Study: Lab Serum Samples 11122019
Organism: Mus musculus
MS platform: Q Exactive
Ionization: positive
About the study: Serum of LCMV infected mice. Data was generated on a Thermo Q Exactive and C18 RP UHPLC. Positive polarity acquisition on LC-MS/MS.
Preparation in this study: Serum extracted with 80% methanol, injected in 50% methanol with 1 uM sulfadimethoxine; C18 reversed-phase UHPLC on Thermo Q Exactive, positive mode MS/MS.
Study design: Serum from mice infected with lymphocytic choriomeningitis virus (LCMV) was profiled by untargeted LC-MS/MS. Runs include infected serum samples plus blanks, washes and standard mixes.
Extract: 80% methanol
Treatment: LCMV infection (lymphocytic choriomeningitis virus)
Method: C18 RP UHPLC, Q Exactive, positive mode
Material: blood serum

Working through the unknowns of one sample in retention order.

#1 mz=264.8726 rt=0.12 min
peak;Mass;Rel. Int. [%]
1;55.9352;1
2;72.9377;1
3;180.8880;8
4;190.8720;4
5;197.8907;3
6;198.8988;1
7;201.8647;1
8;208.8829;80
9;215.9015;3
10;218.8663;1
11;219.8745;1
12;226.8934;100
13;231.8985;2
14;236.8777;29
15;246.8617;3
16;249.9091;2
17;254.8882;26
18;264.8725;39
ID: Reads as inorganic or metal-containing ion.

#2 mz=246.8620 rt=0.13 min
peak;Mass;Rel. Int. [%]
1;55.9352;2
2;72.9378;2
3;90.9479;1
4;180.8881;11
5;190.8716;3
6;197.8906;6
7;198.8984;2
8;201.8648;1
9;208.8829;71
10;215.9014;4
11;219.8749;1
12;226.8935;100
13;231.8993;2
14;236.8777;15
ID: Reads as inorganic or metal-containing ion.

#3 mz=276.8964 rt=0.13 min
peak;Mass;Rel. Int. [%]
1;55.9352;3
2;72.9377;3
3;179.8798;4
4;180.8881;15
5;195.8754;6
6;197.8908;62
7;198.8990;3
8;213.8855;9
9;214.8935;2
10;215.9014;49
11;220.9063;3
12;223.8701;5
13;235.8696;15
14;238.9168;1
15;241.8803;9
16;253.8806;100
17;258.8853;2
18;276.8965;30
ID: Reads as inorganic or metal-containing ion.

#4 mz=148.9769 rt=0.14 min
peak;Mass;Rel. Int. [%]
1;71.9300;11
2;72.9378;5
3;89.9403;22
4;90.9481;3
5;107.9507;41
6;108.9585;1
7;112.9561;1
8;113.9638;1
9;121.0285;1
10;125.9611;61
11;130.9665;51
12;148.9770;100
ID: Reads as inorganic or metal-containing ion.

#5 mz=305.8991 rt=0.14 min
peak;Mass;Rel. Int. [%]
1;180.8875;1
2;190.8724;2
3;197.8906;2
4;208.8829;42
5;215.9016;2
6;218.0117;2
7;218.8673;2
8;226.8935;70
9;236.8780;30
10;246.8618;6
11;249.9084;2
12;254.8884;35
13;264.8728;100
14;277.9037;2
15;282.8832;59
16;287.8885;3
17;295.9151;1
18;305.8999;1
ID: Reads as inorganic or metal-containing ion.

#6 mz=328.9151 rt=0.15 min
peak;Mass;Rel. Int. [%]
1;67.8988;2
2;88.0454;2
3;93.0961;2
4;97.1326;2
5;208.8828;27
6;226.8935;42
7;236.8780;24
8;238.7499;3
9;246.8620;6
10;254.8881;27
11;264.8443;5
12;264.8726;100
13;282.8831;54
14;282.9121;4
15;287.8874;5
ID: Reads as inorganic or metal-containing ion.

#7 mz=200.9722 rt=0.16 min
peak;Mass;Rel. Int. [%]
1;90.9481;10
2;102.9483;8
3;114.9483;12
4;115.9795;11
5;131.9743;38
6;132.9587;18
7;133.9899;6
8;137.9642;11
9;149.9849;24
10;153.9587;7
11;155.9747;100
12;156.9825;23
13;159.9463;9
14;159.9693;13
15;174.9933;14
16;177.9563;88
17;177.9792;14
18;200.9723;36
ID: Reads as inorganic or metal-containing ion.

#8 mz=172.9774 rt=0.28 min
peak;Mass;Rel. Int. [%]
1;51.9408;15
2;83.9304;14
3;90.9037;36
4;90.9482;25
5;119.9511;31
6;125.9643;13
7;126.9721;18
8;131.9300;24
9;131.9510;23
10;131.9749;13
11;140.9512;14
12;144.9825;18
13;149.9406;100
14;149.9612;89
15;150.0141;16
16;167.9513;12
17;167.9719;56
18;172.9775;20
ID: Reads as inorganic or metal-containing ion.

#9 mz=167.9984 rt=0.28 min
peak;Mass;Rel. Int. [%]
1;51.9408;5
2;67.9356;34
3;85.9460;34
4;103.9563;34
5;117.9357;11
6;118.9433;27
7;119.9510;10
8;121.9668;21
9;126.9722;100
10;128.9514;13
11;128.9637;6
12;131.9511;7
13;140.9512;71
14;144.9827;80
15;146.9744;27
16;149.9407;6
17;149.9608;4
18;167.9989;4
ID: Reads as inorganic or metal-containing ion.

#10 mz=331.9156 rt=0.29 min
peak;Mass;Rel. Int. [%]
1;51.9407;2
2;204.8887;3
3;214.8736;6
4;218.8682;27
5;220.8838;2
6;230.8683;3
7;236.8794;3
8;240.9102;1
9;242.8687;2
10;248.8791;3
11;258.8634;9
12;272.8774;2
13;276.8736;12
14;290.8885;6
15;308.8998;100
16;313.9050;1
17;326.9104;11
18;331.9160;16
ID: Reads as inorganic or metal-containing ion.

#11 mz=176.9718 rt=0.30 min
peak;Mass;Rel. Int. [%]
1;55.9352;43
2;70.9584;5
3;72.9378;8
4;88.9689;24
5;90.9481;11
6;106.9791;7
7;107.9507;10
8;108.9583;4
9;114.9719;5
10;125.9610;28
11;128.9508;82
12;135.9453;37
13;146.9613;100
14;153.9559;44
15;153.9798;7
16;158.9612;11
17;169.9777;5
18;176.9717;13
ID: Reads as inorganic or metal-containing ion.

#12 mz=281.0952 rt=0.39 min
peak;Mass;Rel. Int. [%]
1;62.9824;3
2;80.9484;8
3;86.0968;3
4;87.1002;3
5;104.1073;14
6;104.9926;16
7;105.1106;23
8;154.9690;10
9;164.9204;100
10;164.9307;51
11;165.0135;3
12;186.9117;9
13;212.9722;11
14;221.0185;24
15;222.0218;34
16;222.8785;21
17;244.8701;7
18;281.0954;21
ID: Ion formula C8H20NNaO6P+; adduct and structure open. What was isolated is the M+1 isotope of that ion.

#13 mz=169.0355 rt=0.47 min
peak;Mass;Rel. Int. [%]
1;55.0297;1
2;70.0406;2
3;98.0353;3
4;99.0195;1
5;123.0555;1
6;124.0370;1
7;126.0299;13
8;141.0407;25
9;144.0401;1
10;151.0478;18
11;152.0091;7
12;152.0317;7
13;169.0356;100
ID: Likely Uric acid, O=c1[nH]c(=O)c2[nH]c(O)nc2[nH]1 (C5H4N4O3, [M+H]+). Likely class: Imidazopyrimidines.
Peak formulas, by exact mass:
98.0353 C3H4N3O+ (loss of C2HNO2)
99.0195 C3H3N2O2+ (loss of C2H2N2O)
126.0299 C4H4N3O2+ (loss of HNCO)
141.0407 C4H5N4O2+ (loss of CO)
169.0356 C5H5N4O3+ (precursor)
Structure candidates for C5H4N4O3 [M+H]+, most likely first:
Uric acid, O=c1[nH]c(=O)c2[nH]c(O)nc2[nH]1: 86%
2,4-dihydro-1H-pyrazolo[4,3-d]pyrimidine-3,5,7-trione, O=c1[nH]c(=O)c2[nH][nH]c(=O)c2[nH]1: 4%
other: 10%

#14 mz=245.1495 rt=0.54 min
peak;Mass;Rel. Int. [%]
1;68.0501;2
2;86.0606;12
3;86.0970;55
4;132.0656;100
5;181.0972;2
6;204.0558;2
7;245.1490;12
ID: Likely CC(C)CC(N)C(=O)N1CC(O)CC1C(=O)O or a close isomer (C11H20N2O4, [M+H]+). Likely class: Carboxylic acids and derivatives.
Peak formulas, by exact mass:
86.0606 C4H8NO+ (loss of C7H13NO3)
86.0970 C5H12N+ (loss of C6H9NO4)
132.0656 C5H10NO3+ (loss of C6H11NO)
245.1490 C11H21N2O4+ (precursor)
Structure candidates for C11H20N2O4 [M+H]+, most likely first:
CC(C)CC(N)C(=O)N1CC(O)CC1C(=O)O: 70%
isoleucyl-hydroxyproline, CCC(C)C(N)C(=O)N1CC(O)CC1C(=O)O: 13%
other: 17%

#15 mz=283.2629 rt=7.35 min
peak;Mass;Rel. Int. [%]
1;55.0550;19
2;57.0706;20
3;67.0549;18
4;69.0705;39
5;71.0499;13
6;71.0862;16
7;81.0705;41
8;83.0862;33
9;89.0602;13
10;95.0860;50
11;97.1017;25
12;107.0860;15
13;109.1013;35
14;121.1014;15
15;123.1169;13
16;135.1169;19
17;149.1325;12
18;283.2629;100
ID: Likely formula C18H34O2 ([M+H]+, ion C18H35O2+).
Peak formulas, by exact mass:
55.0550 C4H7+
57.0706 C4H9+
67.0549 C5H7+
69.0705 C5H9+
71.0499 C4H7O+
71.0862 C5H11+
81.0705 C6H9+
83.0862 C6H11+
95.0860 C7H11+ (loss of C11H24O2)
97.1017 C7H13+ (loss of C11H22O2)
107.0860 C8H11+ (loss of C10H24O2)
109.1013 C8H13+ (loss of C10H22O2)
121.1014 C9H13+ (loss of C9H22O2)
123.1169 C9H15+ (loss of C9H20O2)
135.1169 C10H15+ (loss of C8H20O2)
149.1325 C11H17+ (loss of C7H18O2)
283.2629 C18H35O2+ (precursor)

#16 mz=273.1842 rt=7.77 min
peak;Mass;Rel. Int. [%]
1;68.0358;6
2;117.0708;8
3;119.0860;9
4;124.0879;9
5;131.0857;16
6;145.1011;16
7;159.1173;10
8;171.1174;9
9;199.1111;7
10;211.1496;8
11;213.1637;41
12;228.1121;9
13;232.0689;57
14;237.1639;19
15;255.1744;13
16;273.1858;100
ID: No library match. No formula scored well. Losses from the precursor: H2O to 255.1744, 2 H2O to 237.1639, C2H4O2 to 213.1637. Fragments with one fitting formula: 171.1174 C13H15+, 159.1173 C12H15+, 145.1011 C11H13+, 131.0857 C10H11+, 119.0860 C9H11+.

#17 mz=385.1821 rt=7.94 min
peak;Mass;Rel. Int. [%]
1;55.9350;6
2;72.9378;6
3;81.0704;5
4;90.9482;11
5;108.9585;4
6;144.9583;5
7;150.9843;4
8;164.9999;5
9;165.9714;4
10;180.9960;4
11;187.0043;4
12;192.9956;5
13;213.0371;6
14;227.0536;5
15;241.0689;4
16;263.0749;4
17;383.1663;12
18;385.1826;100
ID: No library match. No formula scored well. Fragments with one fitting formula: 81.0704 C6H9+.

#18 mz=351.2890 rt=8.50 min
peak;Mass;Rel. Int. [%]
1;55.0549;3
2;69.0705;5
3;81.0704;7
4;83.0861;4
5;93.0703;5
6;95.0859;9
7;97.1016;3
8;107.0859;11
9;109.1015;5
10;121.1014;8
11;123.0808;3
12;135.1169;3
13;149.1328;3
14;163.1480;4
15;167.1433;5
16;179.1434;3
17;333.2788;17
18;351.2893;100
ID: [M+H]+ of C22H38O3; a weak lead is 3,4-Dimethyl-5-pentyl-2-furanundecanoic acid, CCCCCc1oc(CCCCCCCCCCC(=O)O)c(C)c1C or something close to it.
Peak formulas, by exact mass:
55.0549 C4H7+
69.0705 C5H9+
81.0704 C6H9+
83.0861 C6H11+
93.0703 C7H9+
95.0859 C7H11+
97.1016 C7H13+
107.0859 C8H11+
109.1015 C8H13+
121.1014 C9H13+
123.0808 C8H11O+
135.1169 C10H15+
149.1328 C11H17+
163.1480 C12H19+ (loss of C10H20O3)
167.1433 C11H19O+ (loss of C11H20O2)
179.1434 C12H19O+ (loss of C10H20O2)
333.2788 C22H37O2+ (loss of H2O)
351.2893 C22H39O3+ (precursor)
Structure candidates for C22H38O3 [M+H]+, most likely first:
3,4-Dimethyl-5-pentyl-2-furanundecanoic acid, CCCCCc1oc(CCCCCCCCCCC(=O)O)c(C)c1C: 63%
other: 37%

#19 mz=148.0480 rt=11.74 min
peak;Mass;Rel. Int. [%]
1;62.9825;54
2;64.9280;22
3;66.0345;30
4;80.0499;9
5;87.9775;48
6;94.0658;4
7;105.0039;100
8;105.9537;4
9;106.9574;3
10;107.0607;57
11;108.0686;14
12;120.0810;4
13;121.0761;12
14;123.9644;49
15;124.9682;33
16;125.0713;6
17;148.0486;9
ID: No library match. No formula scored well. Fragments with one fitting formula: 80.0499 C5H6N+.
